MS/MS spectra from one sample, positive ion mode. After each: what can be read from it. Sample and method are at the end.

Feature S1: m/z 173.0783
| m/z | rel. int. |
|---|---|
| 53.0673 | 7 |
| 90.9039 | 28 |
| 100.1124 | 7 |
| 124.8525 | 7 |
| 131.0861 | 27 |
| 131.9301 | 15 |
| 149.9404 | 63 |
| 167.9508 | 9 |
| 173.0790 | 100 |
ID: Tentative composition C6H14NaO4+. tR 8.3 min.

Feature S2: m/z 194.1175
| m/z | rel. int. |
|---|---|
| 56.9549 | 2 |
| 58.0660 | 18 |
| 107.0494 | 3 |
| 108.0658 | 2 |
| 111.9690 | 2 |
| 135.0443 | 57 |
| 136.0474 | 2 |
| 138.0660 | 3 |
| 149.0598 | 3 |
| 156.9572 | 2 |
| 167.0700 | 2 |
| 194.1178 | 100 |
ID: [M]+ of C11H16NO2; best candidate, uncertain: (4-carboxyphenyl)methyl-trimethylazanium, C[N+](C)(C)Cc1ccc(C(=O)O)cc1. tR 8.2 min.
Fragment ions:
- m/z 194.1178 C11H16NO2+ (precursor)
- m/z 149.0598 C9H9O2+
- m/z 135.0443 C8H7O2+
- m/z 107.0494 C7H7O+
- m/z 58.0660 C3H8N+
Possible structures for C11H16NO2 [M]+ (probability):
- (4-carboxyphenyl)methyl-trimethylazanium, C[N+](C)(C)Cc1ccc(C(=O)O)cc1 0.57
- (3-carboxyphenyl)methyl-trimethylazanium, C[N+](C)(C)Cc1cccc(C(=O)O)c1 0.06
- something else 0.37

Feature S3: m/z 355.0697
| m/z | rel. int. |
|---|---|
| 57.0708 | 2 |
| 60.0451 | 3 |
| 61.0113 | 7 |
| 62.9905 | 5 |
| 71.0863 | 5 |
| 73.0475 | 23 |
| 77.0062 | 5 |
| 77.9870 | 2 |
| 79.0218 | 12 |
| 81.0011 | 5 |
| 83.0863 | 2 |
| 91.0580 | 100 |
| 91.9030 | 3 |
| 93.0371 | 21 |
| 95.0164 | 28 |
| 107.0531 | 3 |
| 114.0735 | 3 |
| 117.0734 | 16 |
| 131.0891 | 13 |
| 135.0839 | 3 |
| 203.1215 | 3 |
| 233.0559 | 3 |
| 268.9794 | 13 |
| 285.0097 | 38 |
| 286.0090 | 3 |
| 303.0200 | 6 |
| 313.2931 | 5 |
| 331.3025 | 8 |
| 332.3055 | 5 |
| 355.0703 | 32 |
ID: Likely siloxane background ion. A better scan would help confirm this. tR 8.2 min.

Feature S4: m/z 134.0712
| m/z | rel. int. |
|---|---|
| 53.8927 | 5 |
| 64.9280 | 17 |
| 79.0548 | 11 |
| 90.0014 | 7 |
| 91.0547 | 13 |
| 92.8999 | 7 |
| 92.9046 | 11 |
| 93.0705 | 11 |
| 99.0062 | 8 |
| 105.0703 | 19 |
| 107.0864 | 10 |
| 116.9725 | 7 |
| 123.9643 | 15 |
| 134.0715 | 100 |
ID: Ion formula C7H8N3+; adduct and structure open. A better scan would help confirm this. tR 8.1 min.

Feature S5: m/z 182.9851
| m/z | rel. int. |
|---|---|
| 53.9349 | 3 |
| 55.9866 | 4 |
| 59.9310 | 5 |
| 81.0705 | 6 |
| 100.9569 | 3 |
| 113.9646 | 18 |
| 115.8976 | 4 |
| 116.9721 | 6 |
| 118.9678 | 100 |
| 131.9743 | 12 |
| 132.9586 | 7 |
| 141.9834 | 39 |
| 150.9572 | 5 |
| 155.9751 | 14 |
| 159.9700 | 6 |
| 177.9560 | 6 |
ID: Likely inorganic or metal-containing ion. tR 8.1 min.

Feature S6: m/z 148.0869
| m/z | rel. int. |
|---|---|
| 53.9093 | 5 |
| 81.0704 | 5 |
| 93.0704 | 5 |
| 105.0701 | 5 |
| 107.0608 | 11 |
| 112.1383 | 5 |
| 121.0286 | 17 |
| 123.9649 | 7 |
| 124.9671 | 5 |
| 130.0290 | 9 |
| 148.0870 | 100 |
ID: Tentative composition C8H10N3+. Possibly formed in the source. tR 8.2 min.

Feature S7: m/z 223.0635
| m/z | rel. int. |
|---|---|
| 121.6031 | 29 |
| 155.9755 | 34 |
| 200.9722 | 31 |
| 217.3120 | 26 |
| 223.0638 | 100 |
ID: Likely inorganic or metal-containing ion. A better scan would help confirm this. tR 8.2 min.

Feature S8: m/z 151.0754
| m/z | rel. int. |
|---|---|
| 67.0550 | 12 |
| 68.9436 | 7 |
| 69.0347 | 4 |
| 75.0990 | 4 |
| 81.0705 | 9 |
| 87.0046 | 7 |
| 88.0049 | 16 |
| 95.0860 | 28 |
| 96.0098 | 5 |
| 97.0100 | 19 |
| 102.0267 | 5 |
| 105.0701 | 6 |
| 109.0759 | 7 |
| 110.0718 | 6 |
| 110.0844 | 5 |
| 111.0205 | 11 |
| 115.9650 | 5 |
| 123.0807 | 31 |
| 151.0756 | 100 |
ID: Ion formula C9H11O2+; adduct and structure open. tR 8.2 min.

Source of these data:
Species: Rattus norvegicus
MS platform: Q Exactive
Preparation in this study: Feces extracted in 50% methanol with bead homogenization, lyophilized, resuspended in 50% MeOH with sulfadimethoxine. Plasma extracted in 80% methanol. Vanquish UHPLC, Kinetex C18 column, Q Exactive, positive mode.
Run details: strain: Sprague Dawley; treatment: prebiotic diet (GOS and polydextrose); method: C18 reverse phase, positive mode, Q Exactive; latitude and longitude as deposited: 42.06 N, 87.67 W; material: feces; extract: methanol-water methanol-water (1:1); time: time point 2
Project: ONR Primary - Stool and Plasma
Tags: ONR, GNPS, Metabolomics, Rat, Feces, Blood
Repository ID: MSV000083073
